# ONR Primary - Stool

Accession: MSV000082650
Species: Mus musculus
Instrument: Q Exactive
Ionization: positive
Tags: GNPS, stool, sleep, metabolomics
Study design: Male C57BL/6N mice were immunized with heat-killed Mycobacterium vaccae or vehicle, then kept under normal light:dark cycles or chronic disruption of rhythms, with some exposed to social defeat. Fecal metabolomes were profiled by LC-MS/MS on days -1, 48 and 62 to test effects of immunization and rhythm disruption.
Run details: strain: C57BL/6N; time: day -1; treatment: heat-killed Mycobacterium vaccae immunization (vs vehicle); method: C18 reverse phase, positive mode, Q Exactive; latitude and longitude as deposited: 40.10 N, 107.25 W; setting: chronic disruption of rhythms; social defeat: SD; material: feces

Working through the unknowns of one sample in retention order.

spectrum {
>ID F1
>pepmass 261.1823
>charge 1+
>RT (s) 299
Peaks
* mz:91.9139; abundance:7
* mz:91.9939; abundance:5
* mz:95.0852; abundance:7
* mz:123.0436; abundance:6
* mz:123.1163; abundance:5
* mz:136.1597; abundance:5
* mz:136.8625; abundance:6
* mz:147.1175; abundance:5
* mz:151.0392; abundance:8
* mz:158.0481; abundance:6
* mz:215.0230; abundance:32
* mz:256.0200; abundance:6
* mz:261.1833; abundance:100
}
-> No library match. No formula scored well. Fragments with one fitting formula: 123.1163 C9H15+, 95.0852 C7H11+.

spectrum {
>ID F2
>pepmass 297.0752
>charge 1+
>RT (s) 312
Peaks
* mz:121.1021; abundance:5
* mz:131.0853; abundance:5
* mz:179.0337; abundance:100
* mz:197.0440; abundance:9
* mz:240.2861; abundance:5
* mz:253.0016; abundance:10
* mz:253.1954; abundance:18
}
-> Tentative composition C17H13O5+.

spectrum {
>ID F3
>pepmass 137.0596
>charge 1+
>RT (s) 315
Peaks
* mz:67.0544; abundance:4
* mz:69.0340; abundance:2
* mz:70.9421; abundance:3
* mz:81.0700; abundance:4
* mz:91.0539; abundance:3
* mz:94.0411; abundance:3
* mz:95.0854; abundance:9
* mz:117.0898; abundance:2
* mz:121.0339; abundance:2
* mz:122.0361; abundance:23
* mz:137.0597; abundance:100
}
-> Ion C8H9O2+, likely [M+H]+ of C8H8O2; structure open.
Ranked candidates for C8H8O2 [M+H]+: 4,5-dimethyl-7-oxabicyclo[4.1.0]hepta-1(6),2,4-trien-3-ol, Cc1c(O)cc2c(c1C)O2: 9%; 2,4-dimethyl-7-oxabicyclo[4.1.0]hepta-1(6),2,4-trien-3-ol, Cc1cc2c(c(C)c1O)O2: 7%; 2,5-dimethyl-7-oxabicyclo[4.1.0]hepta-1(6),2,4-trien-3-ol, Cc1cc(O)c(C)c2c1O2: 5%; 4,7-dimethyl-6-oxabicyclo[3.1.1]hepta-1,3,5(7)-trien-2-ol, Cc1cc(O)c2c(C)c1O2: 4%; none of these: 75%

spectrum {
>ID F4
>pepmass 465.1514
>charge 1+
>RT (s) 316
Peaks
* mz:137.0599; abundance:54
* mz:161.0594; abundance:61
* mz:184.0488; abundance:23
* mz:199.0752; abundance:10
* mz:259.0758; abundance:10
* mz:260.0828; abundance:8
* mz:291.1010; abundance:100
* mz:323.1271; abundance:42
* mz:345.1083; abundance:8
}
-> Tentatively Dimeric coniferyl acetate, COc1cc(C2Oc3c(OC)cc(C=CCOC(C)=O)cc3C2COC(C)=O)ccc1O (C24H26O8, [M+Na]+).
Ranked candidates for C24H26O8 [M+Na]+: Dimeric coniferyl acetate, COc1cc(C2Oc3c(OC)cc(C=CCOC(C)=O)cc3C2COC(C)=O)ccc1O: 64%; none of these: 36%

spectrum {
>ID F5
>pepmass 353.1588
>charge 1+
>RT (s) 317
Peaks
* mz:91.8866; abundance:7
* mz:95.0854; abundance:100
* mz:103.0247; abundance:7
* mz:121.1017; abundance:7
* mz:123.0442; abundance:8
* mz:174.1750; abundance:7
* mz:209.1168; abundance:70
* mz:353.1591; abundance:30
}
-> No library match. Ranked ion formulas (unconfirmed): C18H25O7+ 0.86. Top candidate: [M+H]+ of C18H24O7. Fragments with one fitting formula: 123.0442 C7H7O2+, 121.1017 C9H13+, 95.0854 C7H11+.

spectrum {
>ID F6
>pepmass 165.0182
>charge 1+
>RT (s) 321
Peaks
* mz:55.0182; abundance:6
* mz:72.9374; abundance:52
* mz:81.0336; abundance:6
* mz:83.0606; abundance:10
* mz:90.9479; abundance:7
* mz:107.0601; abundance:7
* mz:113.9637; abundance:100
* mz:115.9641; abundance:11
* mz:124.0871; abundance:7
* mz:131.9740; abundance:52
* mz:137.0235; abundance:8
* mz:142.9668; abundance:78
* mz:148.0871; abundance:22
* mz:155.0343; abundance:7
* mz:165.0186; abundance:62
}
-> Reads as inorganic or metal-containing ion.

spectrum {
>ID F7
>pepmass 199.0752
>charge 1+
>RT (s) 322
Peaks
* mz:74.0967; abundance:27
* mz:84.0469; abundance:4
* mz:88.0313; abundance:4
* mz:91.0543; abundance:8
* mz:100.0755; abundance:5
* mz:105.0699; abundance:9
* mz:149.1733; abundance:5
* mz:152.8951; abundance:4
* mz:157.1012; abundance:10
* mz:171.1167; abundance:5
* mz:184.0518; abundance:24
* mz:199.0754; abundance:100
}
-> Composition C13H11O2+; not identified further. Possibly formed in the source.

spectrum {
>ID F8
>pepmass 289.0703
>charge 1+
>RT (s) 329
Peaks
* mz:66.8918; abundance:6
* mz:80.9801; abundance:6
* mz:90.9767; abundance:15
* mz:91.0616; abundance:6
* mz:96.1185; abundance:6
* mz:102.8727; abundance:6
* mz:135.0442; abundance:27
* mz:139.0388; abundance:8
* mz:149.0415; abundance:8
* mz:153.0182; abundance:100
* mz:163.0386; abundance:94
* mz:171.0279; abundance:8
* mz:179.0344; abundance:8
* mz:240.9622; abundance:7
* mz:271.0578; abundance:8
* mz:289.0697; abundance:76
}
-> Likely Eriodictyol, O=C1CC(c2ccc(O)c(O)c2)Oc2cc(O)cc(O)c21 or a close isomer (C15H12O6, [M+H]+). Likely class: Linear 1,3-diarylpropanoids.
Ranked candidates for C15H12O6 [M+H]+: Eriodictyol, O=C1CC(c2ccc(O)c(O)c2)Oc2cc(O)cc(O)c21: 23%; 2',3,4,4',6'-pentahydroxychalcone, O=C(C=Cc1ccc(O)c(O)c1)c1c(O)cc(O)cc1O: 22%; none of these: 55%

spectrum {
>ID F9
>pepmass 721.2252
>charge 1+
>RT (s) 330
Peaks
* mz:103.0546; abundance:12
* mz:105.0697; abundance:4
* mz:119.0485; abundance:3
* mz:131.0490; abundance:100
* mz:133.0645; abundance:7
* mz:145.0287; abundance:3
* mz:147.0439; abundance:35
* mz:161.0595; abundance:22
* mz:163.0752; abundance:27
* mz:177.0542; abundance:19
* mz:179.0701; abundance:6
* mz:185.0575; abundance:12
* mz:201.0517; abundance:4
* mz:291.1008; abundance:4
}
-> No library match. Ranked ion formulas (unconfirmed): C39H38NaO12+ 0.56. Top candidate: [M+Na]+ of C39H38O12. Fragments with one fitting formula: 103.0546 C8H7+.

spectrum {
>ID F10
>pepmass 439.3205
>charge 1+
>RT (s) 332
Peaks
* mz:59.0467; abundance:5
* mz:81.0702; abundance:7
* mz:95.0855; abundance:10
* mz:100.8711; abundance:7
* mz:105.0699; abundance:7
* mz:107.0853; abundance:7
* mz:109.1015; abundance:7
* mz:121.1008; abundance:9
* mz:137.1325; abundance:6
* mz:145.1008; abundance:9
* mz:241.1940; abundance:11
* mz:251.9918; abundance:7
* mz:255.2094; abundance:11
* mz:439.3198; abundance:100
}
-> Tentative composition C29H43O3+.

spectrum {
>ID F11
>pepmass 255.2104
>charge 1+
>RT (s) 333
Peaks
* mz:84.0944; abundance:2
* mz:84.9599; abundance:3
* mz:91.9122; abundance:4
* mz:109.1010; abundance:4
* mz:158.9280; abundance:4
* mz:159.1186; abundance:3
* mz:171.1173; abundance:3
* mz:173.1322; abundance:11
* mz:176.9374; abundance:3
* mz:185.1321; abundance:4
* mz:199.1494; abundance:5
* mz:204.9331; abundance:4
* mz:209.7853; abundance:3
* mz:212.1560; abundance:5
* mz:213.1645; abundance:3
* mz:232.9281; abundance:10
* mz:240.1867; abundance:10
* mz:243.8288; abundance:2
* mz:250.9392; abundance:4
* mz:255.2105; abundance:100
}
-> Tentative composition C19H27+.

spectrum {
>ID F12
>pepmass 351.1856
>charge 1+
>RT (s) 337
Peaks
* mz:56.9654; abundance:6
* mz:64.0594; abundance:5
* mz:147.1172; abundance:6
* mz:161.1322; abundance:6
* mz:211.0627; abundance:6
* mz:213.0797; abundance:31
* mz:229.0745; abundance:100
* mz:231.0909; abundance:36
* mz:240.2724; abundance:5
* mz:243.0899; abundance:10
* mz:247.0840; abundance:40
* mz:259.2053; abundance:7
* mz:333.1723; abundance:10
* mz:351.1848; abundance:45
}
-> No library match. No formula scored well. Fragments with one fitting formula: 161.1322 C12H17+, 147.1172 C11H15+.

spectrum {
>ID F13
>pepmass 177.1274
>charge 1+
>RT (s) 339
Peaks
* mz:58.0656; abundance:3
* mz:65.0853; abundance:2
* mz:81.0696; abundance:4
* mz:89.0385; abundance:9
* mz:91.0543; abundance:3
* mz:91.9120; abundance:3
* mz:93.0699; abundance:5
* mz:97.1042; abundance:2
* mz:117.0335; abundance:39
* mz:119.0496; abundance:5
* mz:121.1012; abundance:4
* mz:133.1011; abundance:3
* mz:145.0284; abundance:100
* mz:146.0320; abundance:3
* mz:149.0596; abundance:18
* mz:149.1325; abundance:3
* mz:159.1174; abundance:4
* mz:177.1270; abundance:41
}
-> Composition C12H17O+; not identified further. This scan alone may not settle the call. Some main peaks are unassigned, so the spectrum may be mixed.

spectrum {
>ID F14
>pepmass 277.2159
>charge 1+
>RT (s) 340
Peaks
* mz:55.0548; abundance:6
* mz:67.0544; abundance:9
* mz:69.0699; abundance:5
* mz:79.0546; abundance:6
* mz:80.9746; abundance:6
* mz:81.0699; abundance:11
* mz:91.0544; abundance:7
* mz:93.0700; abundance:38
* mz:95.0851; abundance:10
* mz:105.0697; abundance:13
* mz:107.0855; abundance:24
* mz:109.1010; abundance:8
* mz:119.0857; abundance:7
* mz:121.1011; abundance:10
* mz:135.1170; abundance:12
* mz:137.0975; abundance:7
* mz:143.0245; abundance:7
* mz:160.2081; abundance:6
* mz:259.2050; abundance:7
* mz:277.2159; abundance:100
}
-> Tentatively the lipid FA 18:3;O (C18H30O3, [M+H-H2O]+).

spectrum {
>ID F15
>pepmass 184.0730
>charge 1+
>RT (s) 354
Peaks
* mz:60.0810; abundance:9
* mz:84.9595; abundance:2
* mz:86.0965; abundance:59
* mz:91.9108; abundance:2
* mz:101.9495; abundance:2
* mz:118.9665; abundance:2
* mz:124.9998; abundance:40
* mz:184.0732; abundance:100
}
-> Composition C5H15NO4P+; not identified further.
Ranked candidates for C5H14NO4P [M]+: Phosphocholine, C[N+](C)(C)CCOP(=O)([O-])O: 48%; none of these: 52%

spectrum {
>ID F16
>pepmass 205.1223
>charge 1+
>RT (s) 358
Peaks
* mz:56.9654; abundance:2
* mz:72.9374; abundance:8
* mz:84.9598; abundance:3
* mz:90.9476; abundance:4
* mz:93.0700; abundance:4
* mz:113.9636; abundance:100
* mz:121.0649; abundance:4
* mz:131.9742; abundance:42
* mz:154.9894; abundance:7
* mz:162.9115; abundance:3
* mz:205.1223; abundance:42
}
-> Reads as inorganic or metal-containing ion.
